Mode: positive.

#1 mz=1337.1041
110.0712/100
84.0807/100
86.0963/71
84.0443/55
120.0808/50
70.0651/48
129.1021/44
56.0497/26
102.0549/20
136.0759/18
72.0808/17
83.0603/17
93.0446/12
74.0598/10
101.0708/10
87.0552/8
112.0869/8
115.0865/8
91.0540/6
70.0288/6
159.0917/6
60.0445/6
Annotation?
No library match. No formula scored well. Fragments with one fitting formula: 159.0917 C10H11N2+, 136.0759 C8H10NO+, 115.0865 C5H11N2O+, 112.0869 C5H10N3+, 110.0712 C5H8N3+, 102.0549 C4H8NO2+, 101.0708 C4H9N2O+, 93.0446 C5H5N2+, 91.0540 C7H7+, 87.0552 C3H7N2O+, 86.0963 C5H12N+, 84.0807 C5H10N+, 84.0443 C4H6NO+, 83.0603 C4H7N2+, 74.0598 C3H8NO+, 72.0808 C4H10N+, 70.0651 C4H8N+, 70.0288 C3H4NO+, 60.0445 C2H6NO+, 56.0497 C3H6N+. Possible markers: 136.0759 (tyrosine immonium), 110.0712 (histidine immonium), 86.0963 (leucine or isoleucine immonium). Eluted at 289 s.

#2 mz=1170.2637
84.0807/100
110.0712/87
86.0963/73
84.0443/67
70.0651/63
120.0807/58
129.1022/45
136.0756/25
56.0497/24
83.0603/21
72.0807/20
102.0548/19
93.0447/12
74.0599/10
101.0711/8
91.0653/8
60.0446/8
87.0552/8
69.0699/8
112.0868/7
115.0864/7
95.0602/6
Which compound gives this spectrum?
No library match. No formula scored well. Fragments with one fitting formula: 136.0756 C8H10NO+, 115.0864 C5H11N2O+, 112.0868 C5H10N3+, 110.0712 C5H8N3+, 102.0548 C4H8NO2+, 101.0711 C4H9N2O+, 95.0602 C5H7N2+, 93.0447 C5H5N2+, 87.0552 C3H7N2O+, 86.0963 C5H12N+, 84.0807 C5H10N+, 84.0443 C4H6NO+, 83.0603 C4H7N2+, 74.0599 C3H8NO+, 72.0807 C4H10N+, 70.0651 C4H8N+, 69.0699 C5H9+, 60.0446 C2H6NO+, 56.0497 C3H6N+. Possible markers: 136.0756 (tyrosine immonium), 110.0712 (histidine immonium), 86.0963 (leucine or isoleucine immonium). Eluted at 289 s.

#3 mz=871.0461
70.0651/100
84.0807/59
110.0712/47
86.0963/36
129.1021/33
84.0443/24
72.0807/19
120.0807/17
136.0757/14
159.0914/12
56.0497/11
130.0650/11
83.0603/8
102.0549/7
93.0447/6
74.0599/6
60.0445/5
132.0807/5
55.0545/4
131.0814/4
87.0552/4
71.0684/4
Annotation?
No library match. No formula scored well. Fragments with one fitting formula: 159.0914 C10H11N2+, 136.0757 C8H10NO+, 130.0650 C9H8N+, 110.0712 C5H8N3+, 102.0549 C4H8NO2+, 93.0447 C5H5N2+, 86.0963 C5H12N+, 84.0807 C5H10N+, 84.0443 C4H6NO+, 83.0603 C4H7N2+, 74.0599 C3H8NO+, 72.0807 C4H10N+, 70.0651 C4H8N+, 60.0445 C2H6NO+, 56.0497 C3H6N+. Possible markers: 110.0712 (histidine immonium), 86.0963 (leucine or isoleucine immonium), 84.0807 (lysine or pipecolate immonium). Eluted at 289 s.

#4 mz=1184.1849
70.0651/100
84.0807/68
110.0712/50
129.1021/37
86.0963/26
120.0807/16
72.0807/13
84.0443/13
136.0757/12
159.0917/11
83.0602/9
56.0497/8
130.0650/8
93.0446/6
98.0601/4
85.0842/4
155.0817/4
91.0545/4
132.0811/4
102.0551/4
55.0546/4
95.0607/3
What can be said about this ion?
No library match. No formula scored well. Fragments with one fitting formula: 159.0917 C10H11N2+, 136.0757 C8H10NO+, 130.0650 C9H8N+, 110.0712 C5H8N3+, 93.0446 C5H5N2+, 86.0963 C5H12N+, 84.0807 C5H10N+, 84.0443 C4H6NO+, 83.0602 C4H7N2+, 72.0807 C4H10N+, 70.0651 C4H8N+, 56.0497 C3H6N+. Possible markers: 110.0712 (histidine immonium), 86.0963 (leucine or isoleucine immonium), 84.0807 (lysine or pipecolate immonium). Eluted at 290 s.

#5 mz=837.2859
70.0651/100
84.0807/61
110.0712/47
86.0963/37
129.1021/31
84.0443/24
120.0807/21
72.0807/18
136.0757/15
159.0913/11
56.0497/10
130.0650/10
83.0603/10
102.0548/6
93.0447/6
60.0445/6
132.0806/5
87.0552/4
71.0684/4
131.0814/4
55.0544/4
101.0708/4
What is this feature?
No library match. No formula scored well. Fragments with one fitting formula: 159.0913 C10H11N2+, 136.0757 C8H10NO+, 130.0650 C9H8N+, 110.0712 C5H8N3+, 102.0548 C4H8NO2+, 93.0447 C5H5N2+, 86.0963 C5H12N+, 84.0807 C5H10N+, 84.0443 C4H6NO+, 83.0603 C4H7N2+, 72.0807 C4H10N+, 70.0651 C4H8N+, 60.0445 C2H6NO+, 56.0497 C3H6N+. Possible markers: 110.0712 (histidine immonium), 86.0963 (leucine or isoleucine immonium), 84.0807 (lysine or pipecolate immonium). Eluted at 290 s.

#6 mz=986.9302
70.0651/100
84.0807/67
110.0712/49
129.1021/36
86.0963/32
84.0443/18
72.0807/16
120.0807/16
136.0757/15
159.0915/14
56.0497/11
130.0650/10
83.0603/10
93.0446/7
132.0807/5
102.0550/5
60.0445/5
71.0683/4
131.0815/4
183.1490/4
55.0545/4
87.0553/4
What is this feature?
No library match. No formula scored well. Fragments with one fitting formula: 159.0915 C10H11N2+, 136.0757 C8H10NO+, 132.0807 C9H10N+, 130.0650 C9H8N+, 110.0712 C5H8N3+, 102.0550 C4H8NO2+, 93.0446 C5H5N2+, 86.0963 C5H12N+, 84.0807 C5H10N+, 84.0443 C4H6NO+, 83.0603 C4H7N2+, 72.0807 C4H10N+, 70.0651 C4H8N+, 60.0445 C2H6NO+, 56.0497 C3H6N+. Possible markers: 136.0757 (tyrosine immonium), 110.0712 (histidine immonium), 86.0963 (leucine or isoleucine immonium). Eluted at 290 s.

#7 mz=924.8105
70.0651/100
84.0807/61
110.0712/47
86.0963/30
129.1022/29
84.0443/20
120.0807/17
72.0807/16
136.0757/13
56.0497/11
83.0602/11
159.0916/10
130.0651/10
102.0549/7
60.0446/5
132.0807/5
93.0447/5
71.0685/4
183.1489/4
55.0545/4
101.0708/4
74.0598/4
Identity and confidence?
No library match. No formula scored well. Fragments with one fitting formula: 159.0916 C10H11N2+, 136.0757 C8H10NO+, 130.0651 C9H8N+, 110.0712 C5H8N3+, 102.0549 C4H8NO2+, 86.0963 C5H12N+, 84.0807 C5H10N+, 84.0443 C4H6NO+, 83.0602 C4H7N2+, 72.0807 C4H10N+, 70.0651 C4H8N+, 60.0446 C2H6NO+, 56.0497 C3H6N+. Possible markers: 110.0712 (histidine immonium), 86.0963 (leucine or isoleucine immonium), 84.0807 (lysine or pipecolate immonium). Eluted at 291 s.

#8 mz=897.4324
70.0651/100 "C4H8N+"
84.0807/62 "C5H10N+"
110.0712/48 "C5H8N3+"
129.1021/36
86.0963/35 "C5H12N+"
84.0443/23 "C4H6NO+"
72.0807/18 "C4H10N+"
120.0807/17
136.0757/14 "C8H10NO+"
159.0916/12 "C10H11N2+"
130.0651/10 "C9H8N+"
56.0497/9 "C3H6N+"
83.0603/8 "C4H7N2+"
102.0549/7 "C4H8NO2+"
93.0446/6 "C5H5N2+"
132.0806/5 "C9H10N+"
60.0446/5 "C2H6NO+"
87.0552/5 "C3H7N2O+"
55.0545/4 "C4H7+"
131.0814/4 "C5H11N2O2+"
69.0699/4 "C5H9+"
74.0599/4 "C3H8NO+"
What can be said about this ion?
Best ion formula, uncertain: C41H62N8NaO13+. This ion alone may not settle the call. (p = 0.53). Eluted at 291 s.

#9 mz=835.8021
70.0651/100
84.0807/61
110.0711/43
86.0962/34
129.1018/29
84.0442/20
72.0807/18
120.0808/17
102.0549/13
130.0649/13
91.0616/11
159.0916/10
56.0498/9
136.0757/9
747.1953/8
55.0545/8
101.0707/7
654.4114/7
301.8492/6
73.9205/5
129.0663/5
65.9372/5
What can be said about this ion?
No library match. No formula scored well. Fragments with one fitting formula: 159.0916 C10H11N2+, 136.0757 C8H10NO+, 130.0649 C9H8N+, 110.0711 C5H8N3+, 102.0549 C4H8NO2+, 101.0707 C4H9N2O+, 86.0962 C5H12N+, 84.0807 C5H10N+, 84.0442 C4H6NO+, 72.0807 C4H10N+, 70.0651 C4H8N+, 56.0498 C3H6N+, 55.0545 C4H7+. Possible markers: 110.0711 (histidine immonium), 86.0962 (leucine or isoleucine immonium), 84.0807 (lysine or pipecolate immonium). Eluted at 291 s.

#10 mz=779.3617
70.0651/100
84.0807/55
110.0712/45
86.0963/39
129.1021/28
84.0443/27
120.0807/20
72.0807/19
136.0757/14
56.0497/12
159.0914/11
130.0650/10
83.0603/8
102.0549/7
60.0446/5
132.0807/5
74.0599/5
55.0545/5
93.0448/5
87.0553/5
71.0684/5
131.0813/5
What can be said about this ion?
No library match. No formula scored well. Fragments with one fitting formula: 159.0914 C10H11N2+, 136.0757 C8H10NO+, 132.0807 C9H10N+, 130.0650 C9H8N+, 110.0712 C5H8N3+, 102.0549 C4H8NO2+, 93.0448 C5H5N2+, 86.0963 C5H12N+, 84.0807 C5H10N+, 84.0443 C4H6NO+, 83.0603 C4H7N2+, 74.0599 C3H8NO+, 72.0807 C4H10N+, 70.0651 C4H8N+, 60.0446 C2H6NO+, 56.0497 C3H6N+, 55.0545 C4H7+. Possible markers: 110.0712 (histidine immonium), 86.0963 (leucine or isoleucine immonium), 84.0807 (lysine or pipecolate immonium). Eluted at 292 s.

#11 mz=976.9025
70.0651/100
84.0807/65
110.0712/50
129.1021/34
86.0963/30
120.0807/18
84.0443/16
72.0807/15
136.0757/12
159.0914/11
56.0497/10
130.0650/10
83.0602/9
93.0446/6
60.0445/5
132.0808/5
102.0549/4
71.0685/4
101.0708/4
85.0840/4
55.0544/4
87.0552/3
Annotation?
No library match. No formula scored well. Fragments with one fitting formula: 159.0914 C10H11N2+, 136.0757 C8H10NO+, 130.0650 C9H8N+, 110.0712 C5H8N3+, 93.0446 C5H5N2+, 86.0963 C5H12N+, 84.0807 C5H10N+, 84.0443 C4H6NO+, 83.0602 C4H7N2+, 72.0807 C4H10N+, 70.0651 C4H8N+, 56.0497 C3H6N+. Possible markers: 110.0712 (histidine immonium), 86.0963 (leucine or isoleucine immonium), 84.0807 (lysine or pipecolate immonium). Eluted at 292 s.

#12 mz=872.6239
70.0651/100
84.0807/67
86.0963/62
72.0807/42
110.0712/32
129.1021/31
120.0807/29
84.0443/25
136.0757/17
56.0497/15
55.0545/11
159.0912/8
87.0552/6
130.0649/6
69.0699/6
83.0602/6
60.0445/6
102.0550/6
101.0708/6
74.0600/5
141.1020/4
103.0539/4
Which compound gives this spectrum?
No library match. No formula scored well. Fragments with one fitting formula: 159.0912 C10H11N2+, 136.0757 C8H10NO+, 130.0649 C9H8N+, 110.0712 C5H8N3+, 102.0550 C4H8NO2+, 101.0708 C4H9N2O+, 87.0552 C3H7N2O+, 86.0963 C5H12N+, 84.0807 C5H10N+, 84.0443 C4H6NO+, 83.0602 C4H7N2+, 74.0600 C3H8NO+, 72.0807 C4H10N+, 70.0651 C4H8N+, 69.0699 C5H9+, 60.0445 C2H6NO+, 56.0497 C3H6N+, 55.0545 C4H7+. Possible markers: 136.0757 (tyrosine immonium), 110.0712 (histidine immonium), 86.0963 (leucine or isoleucine immonium). Eluted at 293 s.

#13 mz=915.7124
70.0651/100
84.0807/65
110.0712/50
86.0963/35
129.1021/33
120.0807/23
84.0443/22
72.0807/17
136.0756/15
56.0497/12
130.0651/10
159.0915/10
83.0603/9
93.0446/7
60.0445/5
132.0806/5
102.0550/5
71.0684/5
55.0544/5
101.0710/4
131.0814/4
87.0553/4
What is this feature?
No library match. No formula scored well. Fragments with one fitting formula: 159.0915 C10H11N2+, 136.0756 C8H10NO+, 132.0806 C9H10N+, 130.0651 C9H8N+, 110.0712 C5H8N3+, 102.0550 C4H8NO2+, 93.0446 C5H5N2+, 86.0963 C5H12N+, 84.0807 C5H10N+, 84.0443 C4H6NO+, 83.0603 C4H7N2+, 72.0807 C4H10N+, 70.0651 C4H8N+, 60.0445 C2H6NO+, 56.0497 C3H6N+. Possible markers: 110.0712 (histidine immonium), 86.0963 (leucine or isoleucine immonium), 84.0807 (lysine or pipecolate immonium). Eluted at 294 s.

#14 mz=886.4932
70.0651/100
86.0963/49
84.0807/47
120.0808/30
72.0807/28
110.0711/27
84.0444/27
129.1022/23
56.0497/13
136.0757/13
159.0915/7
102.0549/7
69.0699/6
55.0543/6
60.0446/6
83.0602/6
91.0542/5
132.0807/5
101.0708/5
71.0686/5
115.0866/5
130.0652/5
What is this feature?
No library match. No formula scored well. Fragments with one fitting formula: 159.0915 C10H11N2+, 136.0757 C8H10NO+, 132.0807 C9H10N+, 130.0652 C9H8N+, 115.0866 C5H11N2O+, 110.0711 C5H8N3+, 102.0549 C4H8NO2+, 101.0708 C4H9N2O+, 91.0542 C7H7+, 86.0963 C5H12N+, 84.0807 C5H10N+, 84.0444 C4H6NO+, 83.0602 C4H7N2+, 72.0807 C4H10N+, 70.0651 C4H8N+, 69.0699 C5H9+, 60.0446 C2H6NO+, 56.0497 C3H6N+, 55.0543 C4H7+. Possible markers: 110.0711 (histidine immonium), 86.0963 (leucine or isoleucine immonium), 84.0807 (lysine or pipecolate immonium). Eluted at 294 s.

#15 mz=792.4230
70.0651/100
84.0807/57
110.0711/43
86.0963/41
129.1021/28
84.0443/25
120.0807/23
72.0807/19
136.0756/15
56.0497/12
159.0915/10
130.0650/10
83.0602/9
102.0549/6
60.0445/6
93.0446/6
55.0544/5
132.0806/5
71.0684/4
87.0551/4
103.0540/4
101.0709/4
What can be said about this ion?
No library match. No formula scored well. Fragments with one fitting formula: 159.0915 C10H11N2+, 136.0756 C8H10NO+, 132.0806 C9H10N+, 130.0650 C9H8N+, 110.0711 C5H8N3+, 102.0549 C4H8NO2+, 93.0446 C5H5N2+, 86.0963 C5H12N+, 84.0807 C5H10N+, 84.0443 C4H6NO+, 83.0602 C4H7N2+, 72.0807 C4H10N+, 70.0651 C4H8N+, 60.0445 C2H6NO+, 56.0497 C3H6N+, 55.0544 C4H7+. Possible markers: 110.0711 (histidine immonium), 86.0963 (leucine or isoleucine immonium), 84.0807 (lysine or pipecolate immonium). Eluted at 294 s.

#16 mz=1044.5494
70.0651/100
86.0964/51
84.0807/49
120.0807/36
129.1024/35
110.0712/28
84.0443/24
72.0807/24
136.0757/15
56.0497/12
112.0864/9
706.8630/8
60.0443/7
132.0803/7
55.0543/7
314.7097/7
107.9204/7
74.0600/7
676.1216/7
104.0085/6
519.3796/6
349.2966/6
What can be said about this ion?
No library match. No formula scored well. Fragments with one fitting formula: 136.0757 C8H10NO+, 132.0803 C9H10N+, 112.0864 C5H10N3+, 110.0712 C5H8N3+, 86.0964 C5H12N+, 84.0807 C5H10N+, 84.0443 C4H6NO+, 74.0600 C3H8NO+, 72.0807 C4H10N+, 70.0651 C4H8N+, 60.0443 C2H6NO+, 56.0497 C3H6N+, 55.0543 C4H7+. Possible markers: 136.0757 (tyrosine immonium), 110.0712 (histidine immonium), 86.0964 (leucine or isoleucine immonium). Eluted at 294 s.

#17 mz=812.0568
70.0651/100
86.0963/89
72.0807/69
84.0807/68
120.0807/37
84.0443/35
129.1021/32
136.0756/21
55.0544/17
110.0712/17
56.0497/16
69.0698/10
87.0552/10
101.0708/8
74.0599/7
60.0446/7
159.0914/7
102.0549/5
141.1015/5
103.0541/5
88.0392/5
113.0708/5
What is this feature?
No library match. No formula scored well. Fragments with one fitting formula: 159.0914 C10H11N2+, 136.0756 C8H10NO+, 110.0712 C5H8N3+, 102.0549 C4H8NO2+, 101.0708 C4H9N2O+, 87.0552 C3H7N2O+, 86.0963 C5H12N+, 84.0807 C5H10N+, 84.0443 C4H6NO+, 74.0599 C3H8NO+, 72.0807 C4H10N+, 70.0651 C4H8N+, 69.0698 C5H9+, 60.0446 C2H6NO+, 56.0497 C3H6N+, 55.0544 C4H7+. Possible markers: 136.0756 (tyrosine immonium), 110.0712 (histidine immonium), 86.0963 (leucine or isoleucine immonium). Eluted at 294 s.

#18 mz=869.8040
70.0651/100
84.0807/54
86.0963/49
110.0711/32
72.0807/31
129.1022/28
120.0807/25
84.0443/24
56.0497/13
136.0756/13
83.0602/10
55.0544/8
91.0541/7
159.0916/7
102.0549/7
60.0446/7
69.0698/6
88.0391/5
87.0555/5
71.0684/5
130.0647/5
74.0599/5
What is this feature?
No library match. No formula scored well. Fragments with one fitting formula: 159.0916 C10H11N2+, 136.0756 C8H10NO+, 110.0711 C5H8N3+, 102.0549 C4H8NO2+, 91.0541 C7H7+, 88.0391 C3H6NO2+, 87.0555 C3H7N2O+, 86.0963 C5H12N+, 84.0807 C5H10N+, 84.0443 C4H6NO+, 83.0602 C4H7N2+, 72.0807 C4H10N+, 70.0651 C4H8N+, 69.0698 C5H9+, 60.0446 C2H6NO+, 56.0497 C3H6N+, 55.0544 C4H7+. Possible markers: 110.0711 (histidine immonium), 86.0963 (leucine or isoleucine immonium), 84.0807 (lysine or pipecolate immonium). Eluted at 294 s.

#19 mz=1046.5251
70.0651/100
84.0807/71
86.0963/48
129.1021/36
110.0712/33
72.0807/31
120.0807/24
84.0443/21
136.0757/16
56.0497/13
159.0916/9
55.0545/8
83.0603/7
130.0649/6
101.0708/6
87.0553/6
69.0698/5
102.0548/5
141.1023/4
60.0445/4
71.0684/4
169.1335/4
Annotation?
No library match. No formula scored well. Fragments with one fitting formula: 159.0916 C10H11N2+, 136.0757 C8H10NO+, 130.0649 C9H8N+, 110.0712 C5H8N3+, 101.0708 C4H9N2O+, 87.0553 C3H7N2O+, 86.0963 C5H12N+, 84.0807 C5H10N+, 84.0443 C4H6NO+, 83.0603 C4H7N2+, 72.0807 C4H10N+, 70.0651 C4H8N+, 69.0698 C5H9+, 56.0497 C3H6N+, 55.0545 C4H7+. Possible markers: 136.0757 (tyrosine immonium), 110.0712 (histidine immonium), 86.0963 (leucine or isoleucine immonium). Eluted at 295 s.

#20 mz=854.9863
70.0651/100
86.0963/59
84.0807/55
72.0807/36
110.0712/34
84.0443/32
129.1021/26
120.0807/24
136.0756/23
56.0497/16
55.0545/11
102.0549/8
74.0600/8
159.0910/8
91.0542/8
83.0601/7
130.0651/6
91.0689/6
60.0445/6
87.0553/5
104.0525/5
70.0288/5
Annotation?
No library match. No formula scored well. Fragments with one fitting formula: 159.0910 C10H11N2+, 136.0756 C8H10NO+, 130.0651 C9H8N+, 110.0712 C5H8N3+, 102.0549 C4H8NO2+, 91.0542 C7H7+, 87.0553 C3H7N2O+, 86.0963 C5H12N+, 84.0807 C5H10N+, 84.0443 C4H6NO+, 83.0601 C4H7N2+, 74.0600 C3H8NO+, 72.0807 C4H10N+, 70.0651 C4H8N+, 60.0445 C2H6NO+, 56.0497 C3H6N+, 55.0545 C4H7+. Possible markers: 136.0756 (tyrosine immonium), 110.0712 (histidine immonium), 86.0963 (leucine or isoleucine immonium). Eluted at 295 s.

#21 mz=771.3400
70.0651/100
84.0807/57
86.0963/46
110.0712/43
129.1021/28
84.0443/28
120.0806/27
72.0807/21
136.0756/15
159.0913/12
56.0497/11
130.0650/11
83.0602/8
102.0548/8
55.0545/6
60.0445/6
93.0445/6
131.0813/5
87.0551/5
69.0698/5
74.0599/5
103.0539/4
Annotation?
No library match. No formula scored well. Fragments with one fitting formula: 159.0913 C10H11N2+, 136.0756 C8H10NO+, 131.0813 C5H11N2O2+, 130.0650 C9H8N+, 110.0712 C5H8N3+, 102.0548 C4H8NO2+, 93.0445 C5H5N2+, 86.0963 C5H12N+, 84.0807 C5H10N+, 84.0443 C4H6NO+, 83.0602 C4H7N2+, 72.0807 C4H10N+, 70.0651 C4H8N+, 60.0445 C2H6NO+, 56.0497 C3H6N+, 55.0545 C4H7+. Possible markers: 136.0756 (tyrosine immonium), 110.0712 (histidine immonium), 86.0963 (leucine or isoleucine immonium). Eluted at 296 s.

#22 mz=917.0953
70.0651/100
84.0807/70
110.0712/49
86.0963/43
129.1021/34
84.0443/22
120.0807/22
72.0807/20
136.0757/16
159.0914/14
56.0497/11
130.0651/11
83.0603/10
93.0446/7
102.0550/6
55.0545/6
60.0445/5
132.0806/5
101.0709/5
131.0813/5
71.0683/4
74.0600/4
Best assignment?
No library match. No formula scored well. Fragments with one fitting formula: 159.0914 C10H11N2+, 136.0757 C8H10NO+, 132.0806 C9H10N+, 130.0651 C9H8N+, 110.0712 C5H8N3+, 102.0550 C4H8NO2+, 93.0446 C5H5N2+, 86.0963 C5H12N+, 84.0807 C5H10N+, 84.0443 C4H6NO+, 83.0603 C4H7N2+, 72.0807 C4H10N+, 70.0651 C4H8N+, 60.0445 C2H6NO+, 56.0497 C3H6N+, 55.0545 C4H7+. Possible markers: 136.0757 (tyrosine immonium), 110.0712 (histidine immonium), 86.0963 (leucine or isoleucine immonium). Eluted at 296 s.

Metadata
Organism or sample type: Mus musculus
Acquired on: Q Exactive
Study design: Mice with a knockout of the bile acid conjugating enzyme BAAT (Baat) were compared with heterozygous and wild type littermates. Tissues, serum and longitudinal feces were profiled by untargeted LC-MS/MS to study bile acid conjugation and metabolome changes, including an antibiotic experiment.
Material: liver
Genotype: wild type
Extract: 70% methanol
Project: BAAT knockout mouse metabolome
Tags: Mouse, bile acid, BAAT
